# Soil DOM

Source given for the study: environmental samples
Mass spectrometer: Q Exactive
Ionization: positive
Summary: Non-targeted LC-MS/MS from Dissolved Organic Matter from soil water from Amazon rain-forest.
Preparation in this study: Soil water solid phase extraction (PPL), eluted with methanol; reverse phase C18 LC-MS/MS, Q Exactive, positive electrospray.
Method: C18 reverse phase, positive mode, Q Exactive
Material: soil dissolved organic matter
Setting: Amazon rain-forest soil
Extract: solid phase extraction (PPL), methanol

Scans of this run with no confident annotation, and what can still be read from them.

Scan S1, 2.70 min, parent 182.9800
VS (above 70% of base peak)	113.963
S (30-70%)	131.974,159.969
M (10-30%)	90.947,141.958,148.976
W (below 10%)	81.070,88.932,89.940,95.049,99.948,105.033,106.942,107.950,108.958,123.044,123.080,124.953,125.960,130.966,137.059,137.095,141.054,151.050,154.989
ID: Likely inorganic or metal-containing ion. (p = 0.80)

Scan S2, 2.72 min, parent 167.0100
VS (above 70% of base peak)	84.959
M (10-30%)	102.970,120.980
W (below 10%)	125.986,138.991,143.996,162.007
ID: Likely calcium adduct ion: CaC3H8N2O2Na+. (p = 0.86)

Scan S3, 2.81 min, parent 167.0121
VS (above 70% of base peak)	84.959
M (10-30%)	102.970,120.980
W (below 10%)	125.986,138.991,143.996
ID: Likely inorganic or metal-containing ion. (p = 0.80)

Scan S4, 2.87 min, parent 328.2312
VS (above 70% of base peak)	89.059 [C4H9O2+],283.174 [C12H27O7+]
S (30-70%)	133.085 [C6H13O3+]
M (10-30%)	177.112 [C8H17O4+]
W (below 10%)	109.065,161.097,187.073,195.120,205.086,219.102,224.098,239.146,247.095,275.088,293.099,311.111,328.230 [C14H34NO7+ (precursor)]
ID: Tentatively CCOCCOCCOCCOCCOCCOCCO (C14H30O7, [M+NH4]+). (p = 0.62).
Ranked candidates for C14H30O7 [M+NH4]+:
- 62% CCOCCOCCOCCOCCOCCOCCO
- 38% other

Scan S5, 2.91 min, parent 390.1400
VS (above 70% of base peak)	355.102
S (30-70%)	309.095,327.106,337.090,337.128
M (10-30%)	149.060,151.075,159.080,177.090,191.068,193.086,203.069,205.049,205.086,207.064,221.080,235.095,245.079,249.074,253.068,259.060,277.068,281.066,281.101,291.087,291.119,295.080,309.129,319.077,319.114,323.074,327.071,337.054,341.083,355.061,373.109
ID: Precursor loses H2O + NH3 to 355.102. Small ions: 151.075 C9H11O2+.

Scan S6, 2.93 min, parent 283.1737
VS (above 70% of base peak)	89.059 [C4H9O2+]
S (30-70%)	133.085 [C6H13O3+]
M (10-30%)	130.159
W (below 10%)	86.021,121.064 [C8H9O+],147.043,177.053,177.091,177.111 [C8H17O4+],191.070,194.082,195.121,205.048,212.890,219.065,223.059,268.015
ID: [M+H]+ of C12H26O7, probably Hexaethylene glycol, OCCOCCOCCOCCOCCOCCO. Likely class: Organooxygen compounds. (p = 0.79).
Ranked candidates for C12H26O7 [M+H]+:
- 79% Hexaethylene glycol, OCCOCCOCCOCCOCCOCCO
- 21% other

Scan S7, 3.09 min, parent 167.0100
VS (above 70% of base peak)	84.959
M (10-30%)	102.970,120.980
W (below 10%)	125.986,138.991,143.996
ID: Likely calcium adduct ion: CaC3H8N2O2Na+. (p = 0.86)

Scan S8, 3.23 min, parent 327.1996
VS (above 70% of base peak)	89.059 [C4H9O2+]
S (30-70%)	133.085 [C6H13O3+]
M (10-30%)	177.112 [C8H17O4+]
W (below 10%)	87.044,107.070,135.080,145.100,149.060,156.039,175.074,189.091,203.107,205.048,205.086,207.064,221.079,231.065,239.147,249.074,259.167,263.089,279.807,291.085,309.100,327.199 [C14H31O8+ (precursor)]
ID: [M+H]+ of C14H30O8; a weak lead is heptaethylene glycol, OCCOCCOCCOCCOCCOCCOCCO or something close to it. (p = 0.69).
Ranked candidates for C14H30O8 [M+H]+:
- 14% heptaethylene glycol, OCCOCCOCCOCCOCCOCCOCCO
- 86% other

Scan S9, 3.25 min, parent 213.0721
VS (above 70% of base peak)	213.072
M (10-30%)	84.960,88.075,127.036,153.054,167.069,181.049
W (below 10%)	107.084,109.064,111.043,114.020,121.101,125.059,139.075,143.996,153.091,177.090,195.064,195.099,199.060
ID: Unknown.

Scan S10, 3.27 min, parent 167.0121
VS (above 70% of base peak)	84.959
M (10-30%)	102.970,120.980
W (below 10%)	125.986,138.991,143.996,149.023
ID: Likely inorganic or metal-containing ion. (p = 0.80)

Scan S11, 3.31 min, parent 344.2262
VS (above 70% of base peak)	89.059 [C4H9O2+]
S (30-70%)	133.085 [C6H13O3+],327.200 [C14H31O8+]
M (10-30%)	177.112 [C8H17O4+],281.101,291.084,309.095,309.131,327.105
W (below 10%)	91.911,109.064,161.095,175.074,189.089,191.105,193.085,203.070,207.065,219.100,221.080,231.100,235.096,239.147,245.079,245.117,249.074,263.090,263.126,267.084,281.066,283.176,291.048,291.120,295.079,309.063,327.140
ID: [M+NH4]+ of C14H30O8; probably heptaethylene glycol, OCCOCCOCCOCCOCCOCCOCCO or a near isomer. (p = 0.89).
Ranked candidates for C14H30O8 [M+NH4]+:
- 14% heptaethylene glycol, OCCOCCOCCOCCOCCOCCOCCO
- 86% other

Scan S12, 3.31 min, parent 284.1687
VS (above 70% of base peak)	117.054 [C5H9O3+]
M (10-30%)	89.059 [C4H9O2+],133.085 [C6H13O3+],267.142 [C11H23O7+]
W (below 10%)	87.044,103.038,103.075,121.085,131.070,161.080,179.090,207.122
ID: Tentatively COC(=O)COCCOCCOCCOCCO (C11H22O7, [M+NH4]+). (p = 0.69).
Ranked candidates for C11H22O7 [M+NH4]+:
- 69% COC(=O)COCCOCCOCCOCCO
- 31% other

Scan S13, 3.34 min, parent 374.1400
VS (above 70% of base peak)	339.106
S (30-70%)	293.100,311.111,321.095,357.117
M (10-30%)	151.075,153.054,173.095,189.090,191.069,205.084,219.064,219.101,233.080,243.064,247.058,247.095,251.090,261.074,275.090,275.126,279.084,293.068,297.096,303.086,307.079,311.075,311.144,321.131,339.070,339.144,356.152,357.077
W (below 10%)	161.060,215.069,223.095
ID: Small ions: 153.054 C8H9O3+, 151.075 C9H11O2+.

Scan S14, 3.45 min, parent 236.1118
VS (above 70% of base peak)	159.065 [C7H11O4+]
W (below 10%)	91.054,101.059,117.054,122.124,141.090,176.069,176.107,196.036,204.065,218.056,218.079,218.116
ID: [M+NH4]+ of C9H14O6, probably triacetin, CC(=O)OCC(COC(C)=O)OC(C)=O. (p = 0.80).
Ranked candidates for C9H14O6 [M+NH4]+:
- 80% triacetin, CC(=O)OCC(COC(C)=O)OC(C)=O
- 4% 1,1-diacetyloxypropan-2-yl acetate, CC(=O)OC(C)C(OC(C)=O)OC(C)=O
- 16% other

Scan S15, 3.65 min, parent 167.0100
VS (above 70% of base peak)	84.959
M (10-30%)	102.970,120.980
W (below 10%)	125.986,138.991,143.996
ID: Likely calcium adduct ion: CaC3H8N2O2Na+. (p = 0.86)

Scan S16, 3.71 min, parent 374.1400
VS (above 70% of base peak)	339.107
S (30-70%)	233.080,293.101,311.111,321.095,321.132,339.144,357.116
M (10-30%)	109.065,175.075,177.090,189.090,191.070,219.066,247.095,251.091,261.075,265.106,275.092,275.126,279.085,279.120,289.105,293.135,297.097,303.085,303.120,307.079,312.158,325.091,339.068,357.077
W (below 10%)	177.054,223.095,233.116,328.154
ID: Small ions: 109.065 C7H9O+.
